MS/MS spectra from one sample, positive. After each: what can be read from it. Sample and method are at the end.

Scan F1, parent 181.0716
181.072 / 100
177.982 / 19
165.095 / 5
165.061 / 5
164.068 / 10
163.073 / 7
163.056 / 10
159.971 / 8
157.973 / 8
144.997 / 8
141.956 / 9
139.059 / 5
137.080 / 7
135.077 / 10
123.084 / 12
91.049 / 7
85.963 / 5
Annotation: Composition C7H9N4O2+; not identified further. A better scan would help confirm this. Retention time: 58 s.

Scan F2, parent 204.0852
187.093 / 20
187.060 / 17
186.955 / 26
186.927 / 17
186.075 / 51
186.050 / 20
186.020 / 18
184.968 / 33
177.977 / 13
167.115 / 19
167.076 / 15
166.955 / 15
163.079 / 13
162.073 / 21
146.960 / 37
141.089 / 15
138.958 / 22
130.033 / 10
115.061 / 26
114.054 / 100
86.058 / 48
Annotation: Tentative composition C8H14NO5+. A better scan would help confirm this. Retention time: 65 s.

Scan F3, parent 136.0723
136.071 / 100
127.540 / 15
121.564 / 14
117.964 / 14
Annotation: Tentative composition C3H10N3O3+. A better scan would help confirm this. Retention time: 84 s.

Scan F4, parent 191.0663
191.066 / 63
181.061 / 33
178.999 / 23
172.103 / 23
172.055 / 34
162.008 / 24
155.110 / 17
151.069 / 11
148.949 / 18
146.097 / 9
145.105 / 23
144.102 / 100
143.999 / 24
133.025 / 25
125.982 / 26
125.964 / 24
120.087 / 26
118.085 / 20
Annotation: Tentative composition C9H12NaO3+. Another ion of the same compound would help confirm this. Much of the strong signal is not assigned to this ion. Retention time: 122 s.

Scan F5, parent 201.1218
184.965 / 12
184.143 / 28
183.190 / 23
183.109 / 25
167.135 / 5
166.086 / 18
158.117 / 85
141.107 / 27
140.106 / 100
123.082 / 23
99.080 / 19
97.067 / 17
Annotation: C9H17N2O3+; most likely C9H16N2O3 as [M+H]+. No structure assigned. Retention time: 128 s.
Peak assignments: m/z 97.067 C6H9O+; m/z 99.080 C6H11O+; m/z 123.082 C8H11O+; m/z 140.106 C8H14NO+; m/z 158.117 C8H16NO2+; m/z 166.086 C9H12NO2+

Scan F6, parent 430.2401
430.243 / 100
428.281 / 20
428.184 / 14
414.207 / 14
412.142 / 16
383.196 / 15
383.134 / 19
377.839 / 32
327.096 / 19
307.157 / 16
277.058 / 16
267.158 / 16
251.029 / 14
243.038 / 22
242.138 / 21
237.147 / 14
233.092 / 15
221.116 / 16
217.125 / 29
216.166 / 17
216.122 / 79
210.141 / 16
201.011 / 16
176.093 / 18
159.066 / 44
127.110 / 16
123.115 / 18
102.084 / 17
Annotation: Tentative composition C21H36NO8+. A better scan would help confirm this. Retention time: 178 s.

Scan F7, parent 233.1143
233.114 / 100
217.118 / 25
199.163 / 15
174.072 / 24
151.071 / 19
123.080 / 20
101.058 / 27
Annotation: Tentative composition C12H18NaO3+. A better scan would help confirm this. Retention time: 194 s.

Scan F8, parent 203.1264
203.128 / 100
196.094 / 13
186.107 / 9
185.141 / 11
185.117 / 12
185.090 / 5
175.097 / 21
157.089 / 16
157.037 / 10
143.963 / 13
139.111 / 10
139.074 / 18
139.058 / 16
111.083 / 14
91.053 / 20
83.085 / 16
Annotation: Composition C10H19O4+; not identified further. A better scan would help confirm this. Retention time: 231 s.

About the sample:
Sample origin: Homo sapiens
Acquired on: maXis
Time: Week 5
Material: skin swab, lower back
Method: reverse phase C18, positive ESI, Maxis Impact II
Clinical group: healthy
Data set: Lululemon clothes study
Repository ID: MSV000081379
